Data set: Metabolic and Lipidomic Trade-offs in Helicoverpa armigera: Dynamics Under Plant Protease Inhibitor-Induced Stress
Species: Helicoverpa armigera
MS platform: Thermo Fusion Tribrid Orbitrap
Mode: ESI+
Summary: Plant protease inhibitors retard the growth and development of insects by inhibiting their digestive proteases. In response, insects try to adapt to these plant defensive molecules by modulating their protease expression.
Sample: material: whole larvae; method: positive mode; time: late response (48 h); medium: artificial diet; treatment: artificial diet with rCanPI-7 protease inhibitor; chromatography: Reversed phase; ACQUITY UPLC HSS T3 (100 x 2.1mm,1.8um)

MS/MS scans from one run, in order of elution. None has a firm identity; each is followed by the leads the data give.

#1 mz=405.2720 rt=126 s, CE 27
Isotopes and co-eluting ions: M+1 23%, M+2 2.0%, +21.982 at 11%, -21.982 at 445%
DOMINANT (>50%): 405.2695 [precursor]
MINOR (4-15%): 151.0469 [C5H8N2NaO2+] / 152.0309 [C5H7NNaO3+] / 169.0573 [C5H10N2NaO3+] / 388.2433 [C21H35NNaO4+ loss of NH3]
TRACE (<4%): 123.0521 [C4H8N2NaO+] / 124.0363 [C4H7NNaO2+] / 307.2804 / 360.2487 [C20H35NNaO3+ loss of CH3NO]
Interpretation: Likely the lipid FA 16:1 amide of glutamine (C21H38N2O4, [M+Na]+). Confidence 0.76.

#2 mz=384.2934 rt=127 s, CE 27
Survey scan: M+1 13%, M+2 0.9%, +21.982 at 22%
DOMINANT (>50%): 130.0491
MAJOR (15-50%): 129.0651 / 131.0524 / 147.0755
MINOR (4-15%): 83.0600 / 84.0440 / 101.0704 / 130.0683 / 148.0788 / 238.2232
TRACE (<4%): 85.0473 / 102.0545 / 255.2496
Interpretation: Likely the lipid FA 16:1 amide of glutamine (C21H38N2O4, [M+H]+). The selected precursor is its M+1 isotope peak. Confidence 0.77.

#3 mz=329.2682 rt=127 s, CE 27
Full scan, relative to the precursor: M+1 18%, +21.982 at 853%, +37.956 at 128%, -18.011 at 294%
DOMINANT (>50%): 81.0695 [C6H9+] / 95.0850 [C7H11+] / 279.2297 [C18H31O2+ loss of CH6O2]
MAJOR (15-50%): 85.1008 [C6H13+] / 99.0799 [C6H11O+] / 107.0849 [C8H11+] / 109.1005 [C8H13+] / 113.0955 [C7H13O+] / 121.1004 [C9H13+] / 123.1161 [C9H15+] / 133.1004 [C10H13+ loss of C9H24O4] / 135.1160 [C10H15+ loss of C9H22O4] / 137.1316 [C10H17+ loss of C9H20O4] / 147.1158 [C11H15+ loss of C8H22O4] / 149.1315 [C11H17+ loss of C8H20O4] / 173.1316 [C13H17+ loss of C6H20O4] / 243.2088 [C18H27+ loss of CH10O4] / 261.2193 [C18H29O+ loss of CH8O3]
Interpretation: Tentatively the lipid FA 18:1;O2 methyl ester (C19H36O4, [M+H]+). Confidence 0.69.

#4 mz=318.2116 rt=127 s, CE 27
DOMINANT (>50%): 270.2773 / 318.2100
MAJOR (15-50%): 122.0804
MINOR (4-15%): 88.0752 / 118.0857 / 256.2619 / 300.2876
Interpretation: By mass alone: 118.0857 C5H12NO2+, 88.0752 C4H10NO+. The spectrum may be mixed.

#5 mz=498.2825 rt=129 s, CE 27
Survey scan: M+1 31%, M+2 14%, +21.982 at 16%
DOMINANT (>50%): 313.2714 [C19H37O3+ loss of C3H8NO6P]
MINOR (4-15%): 120.9653 / 164.0073 / 335.2559 [C21H35O3+ loss of CH10NO6P] / 455.2138
TRACE (<4%): 257.2457 / 437.2032
Interpretation: The ion is C22H45NO9P+. This scan alone may not settle the call. Confidence 0.95.

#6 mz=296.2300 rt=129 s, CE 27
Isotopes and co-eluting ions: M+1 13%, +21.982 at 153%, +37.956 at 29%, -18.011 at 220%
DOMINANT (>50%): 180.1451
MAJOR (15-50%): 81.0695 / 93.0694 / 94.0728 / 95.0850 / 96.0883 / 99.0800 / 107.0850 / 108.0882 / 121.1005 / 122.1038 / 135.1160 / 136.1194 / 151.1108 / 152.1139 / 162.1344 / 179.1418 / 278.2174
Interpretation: The ion is C18H31O3+. The selected precursor is its M+1 isotope peak. Confidence 0.98.

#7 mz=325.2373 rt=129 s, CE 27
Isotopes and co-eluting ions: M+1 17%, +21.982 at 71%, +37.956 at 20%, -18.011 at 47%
DOMINANT (>50%): 293.2089 [C18H29O3+ loss of CH4O]
MINOR (4-15%): 125.0953 [C8H13O+] / 275.1986 [C18H27O2+ loss of CH6O2] / 307.2245 [C19H31O3+ loss of H2O]
TRACE (<4%): 97.1007 / 99.0799
Interpretation: Tentatively the lipid FA 18:3;O2 methyl ester (C19H32O4, [M+H]+). Confidence 0.66.

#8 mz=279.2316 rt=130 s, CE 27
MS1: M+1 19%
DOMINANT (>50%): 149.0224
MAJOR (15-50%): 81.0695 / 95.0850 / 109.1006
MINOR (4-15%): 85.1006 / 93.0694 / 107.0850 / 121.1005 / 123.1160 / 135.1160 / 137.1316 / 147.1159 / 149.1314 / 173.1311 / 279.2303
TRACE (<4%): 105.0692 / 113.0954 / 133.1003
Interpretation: The ion is C18H31O2+.

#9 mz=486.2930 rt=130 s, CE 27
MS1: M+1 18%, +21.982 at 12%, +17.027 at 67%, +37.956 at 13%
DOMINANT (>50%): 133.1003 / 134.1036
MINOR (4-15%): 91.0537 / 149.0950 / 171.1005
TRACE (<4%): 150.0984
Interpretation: Tentatively CCCc1ccc(C2OC(C(O)CO)C3OC(c4ccc(CCC)cc4)OC(CCC)C3O2)cc1 (C29H40O6, [M+H]+). The selected precursor is its M+1 isotope peak. Confidence 0.69.

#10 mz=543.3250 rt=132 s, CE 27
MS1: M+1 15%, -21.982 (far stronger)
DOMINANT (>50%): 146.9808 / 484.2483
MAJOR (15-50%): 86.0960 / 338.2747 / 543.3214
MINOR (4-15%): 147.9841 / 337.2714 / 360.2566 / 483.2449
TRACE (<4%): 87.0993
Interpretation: Likely the lipid LPC 18:2 (C26H50NO7P, [M+Na]+). The selected precursor is its M+1 isotope peak. Confidence 0.85.

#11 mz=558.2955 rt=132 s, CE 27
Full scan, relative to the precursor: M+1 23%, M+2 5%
DOMINANT (>50%): 162.9546 [C2H5KO4P+] / 499.2186 [C23H41KO7P+ loss of C3H9N]
MAJOR (15-50%): 86.0960 [C5H12N+] / 558.2917 [precursor]
MINOR (4-15%): 337.2713 [C21H37O3+]
Interpretation: C26H50KNO7P+; most likely C26H50NO7P as [M+K]+. No structure assigned. Confidence 0.75.

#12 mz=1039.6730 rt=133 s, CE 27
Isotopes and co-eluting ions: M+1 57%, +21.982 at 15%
DOMINANT (>50%): 184.0723 [C5H15NO4P+]
MAJOR (15-50%): 520.3370
TRACE (<4%): 502.3266
Interpretation: Best ion formula, uncertain: C52H101N2O14P2+. Class: Glycerophospholipids. Confidence 0.84.

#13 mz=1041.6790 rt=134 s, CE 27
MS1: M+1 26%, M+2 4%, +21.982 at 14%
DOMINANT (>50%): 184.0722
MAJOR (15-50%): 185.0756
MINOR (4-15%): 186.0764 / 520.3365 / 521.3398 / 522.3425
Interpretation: Best ion formula, uncertain: C52H101N2O14P2+. The selected precursor is its M+2 isotope peak. Confidence 0.77.

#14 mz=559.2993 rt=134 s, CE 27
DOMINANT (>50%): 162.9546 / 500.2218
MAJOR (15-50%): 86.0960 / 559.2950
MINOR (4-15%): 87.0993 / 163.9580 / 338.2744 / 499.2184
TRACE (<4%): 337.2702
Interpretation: Tentatively the lipid LPC 18:2 or its isomer PC O-18:2 (C26H50NO7P, [M+K]+). The selected precursor is its M+1 isotope peak. Confidence 0.70.

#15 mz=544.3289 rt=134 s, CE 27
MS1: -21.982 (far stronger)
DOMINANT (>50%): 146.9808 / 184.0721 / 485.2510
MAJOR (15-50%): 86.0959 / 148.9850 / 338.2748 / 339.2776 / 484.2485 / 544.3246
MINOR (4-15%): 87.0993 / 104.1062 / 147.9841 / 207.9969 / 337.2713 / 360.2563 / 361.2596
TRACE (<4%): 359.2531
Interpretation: Best ion formula, uncertain: C26H50NNaO7P+. Class: Glycerophospholipids. The selected precursor is its M+2 isotope peak. Confidence 0.85.

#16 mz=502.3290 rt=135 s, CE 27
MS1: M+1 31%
DOMINANT (>50%): 502.3257 [precursor]
MAJOR (15-50%): 86.0960 [C5H12N+]
MINOR (4-15%): 133.1004 [C10H13+] / 163.0145 [C5H8O4P+] / 443.2526 [C23H40O6P+ loss of C3H9N]
TRACE (<4%): 95.0852 [C7H11+] / 120.9652 / 124.9991 [C2H6O4P+] / 149.0952 [C10H13O+] / 153.0900 [C9H13O2+] / 164.0073 / 171.1005 [C9H15O3+] / 181.0249 [C5H10O5P+] / 184.0722 [C5H15NO4P+] / 189.1109 / 339.2781 / 361.2722 [C23H37O3+ loss of C3H12NO3P] / 459.2358
Interpretation: Tentatively the lipid LPC 18:2 (C26H50NO7P, [M+H-H2O]+). Confidence 0.69.

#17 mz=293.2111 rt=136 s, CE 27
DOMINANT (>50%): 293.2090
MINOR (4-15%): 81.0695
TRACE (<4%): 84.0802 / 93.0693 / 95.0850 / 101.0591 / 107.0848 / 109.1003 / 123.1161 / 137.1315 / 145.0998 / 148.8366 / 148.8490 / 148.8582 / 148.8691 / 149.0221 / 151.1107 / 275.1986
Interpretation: Losses from the precursor: H2O to 275.1986. By mass alone: 151.1107 C10H15O+, 145.0998 C11H13+, 137.1315 C10H17+, 123.1161 C9H15+, 109.1003 C8H13+, 107.0848 C8H11+, 101.0591 C5H9O2+, 95.0850 C7H11+, 93.0693 C7H9+, 84.0802 C5H10N+, 81.0695 C6H9+.

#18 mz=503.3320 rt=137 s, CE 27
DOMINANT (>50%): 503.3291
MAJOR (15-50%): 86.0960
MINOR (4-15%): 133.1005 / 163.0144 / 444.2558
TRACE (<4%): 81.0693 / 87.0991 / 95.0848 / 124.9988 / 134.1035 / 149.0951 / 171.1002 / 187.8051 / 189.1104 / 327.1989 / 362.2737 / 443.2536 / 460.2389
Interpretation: Tentatively the lipid LPC 18:2 (C26H50NO7P, [M+H-H2O]+). The selected precursor is its M+1 isotope peak. Confidence 0.65.

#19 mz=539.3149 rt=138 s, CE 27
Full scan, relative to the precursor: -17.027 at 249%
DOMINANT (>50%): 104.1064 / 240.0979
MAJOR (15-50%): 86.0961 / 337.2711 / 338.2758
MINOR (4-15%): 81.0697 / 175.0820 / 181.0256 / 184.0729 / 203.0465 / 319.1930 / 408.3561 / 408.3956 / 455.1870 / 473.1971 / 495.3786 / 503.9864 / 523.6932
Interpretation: By mass alone: 104.1064 C5H14NO+, 86.0961 C5H12N+, 81.0697 C6H9+.

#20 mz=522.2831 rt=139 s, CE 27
DOMINANT (>50%): 184.0724 [C5H15NO4P+]
MAJOR (15-50%): 185.0754 / 186.0764
Interpretation: Likely the lipid LPS 18:2 (C24H44NO9P, [M+H]+). This scan alone may not settle the call. Confidence 0.79. The spectrum may be mixed.

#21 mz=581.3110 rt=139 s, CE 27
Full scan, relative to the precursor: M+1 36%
DOMINANT (>50%): 155.0093 [C3H8O5P+] / 339.2869 [C21H39O3+]
MAJOR (15-50%): 265.2508 [C18H33O+]
MINOR (4-15%): 81.0694 [C6H9+] / 95.0850 [C7H11+] / 98.9835 [H4O4P+] / 109.0276 [C6H5O2+] / 109.1005 [C8H13+] / 121.1003 [C9H13+] / 135.1158 [C10H15+] / 247.2398 [C18H31+] / 317.0605 [C9H18O10P+]
TRACE (<4%): 97.1004 / 123.1159 / 338.2764 / 427.3014
Interpretation: Tentatively the lipid LPI 18:1 (C27H51O12P, [M+H-H2O]+). Confidence 0.55.

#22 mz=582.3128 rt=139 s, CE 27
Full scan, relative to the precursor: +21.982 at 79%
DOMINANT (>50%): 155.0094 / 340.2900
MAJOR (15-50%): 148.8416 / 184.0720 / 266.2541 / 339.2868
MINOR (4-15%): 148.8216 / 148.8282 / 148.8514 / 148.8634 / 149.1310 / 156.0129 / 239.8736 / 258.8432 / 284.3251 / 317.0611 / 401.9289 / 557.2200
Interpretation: The ion is C27H50O11P+. The selected precursor is its M+1 isotope peak.

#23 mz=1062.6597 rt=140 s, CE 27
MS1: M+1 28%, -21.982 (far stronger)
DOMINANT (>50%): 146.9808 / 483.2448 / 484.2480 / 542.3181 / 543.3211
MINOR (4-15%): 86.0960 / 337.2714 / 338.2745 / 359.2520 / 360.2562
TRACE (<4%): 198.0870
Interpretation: Best ion formula, uncertain: C52H100N2NaO14P2+. The selected precursor is its M+1 isotope peak. Confidence 0.89.

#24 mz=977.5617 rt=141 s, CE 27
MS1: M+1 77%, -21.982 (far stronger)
DOMINANT (>50%): 457.2292 / 500.2714 [C23H44NNaO7P+]
MAJOR (15-50%): 164.0072 [C2H8NNaO4P+] / 337.2716
MINOR (4-15%): 120.9654 / 359.2526
Interpretation: Best ion formula, uncertain: C46H88N2NaO14P2+. Confidence 0.88.

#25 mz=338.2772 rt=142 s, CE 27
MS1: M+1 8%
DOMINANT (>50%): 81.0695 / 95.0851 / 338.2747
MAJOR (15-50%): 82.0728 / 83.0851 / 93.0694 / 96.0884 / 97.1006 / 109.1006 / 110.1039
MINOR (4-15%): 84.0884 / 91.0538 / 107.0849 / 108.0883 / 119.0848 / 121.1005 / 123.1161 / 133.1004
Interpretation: Tentatively the lipid MG 18:2 (C21H38O4, [M+H-H2O]+). The selected precursor is its M+1 isotope peak. Confidence 0.54.
